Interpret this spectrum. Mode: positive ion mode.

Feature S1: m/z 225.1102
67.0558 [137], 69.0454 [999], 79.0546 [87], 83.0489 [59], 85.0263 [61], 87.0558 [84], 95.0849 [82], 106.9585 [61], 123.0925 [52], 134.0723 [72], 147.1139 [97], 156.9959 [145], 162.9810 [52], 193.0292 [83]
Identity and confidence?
Ion formula probably C10H18NaO4+. This spectrum alone may not be enough to confirm it. Much of the strong signal is not assigned to this ion.

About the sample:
Organism: Homo sapiens
Mass spectrometer: 6545 Q-TOF LC/MS
Dataset: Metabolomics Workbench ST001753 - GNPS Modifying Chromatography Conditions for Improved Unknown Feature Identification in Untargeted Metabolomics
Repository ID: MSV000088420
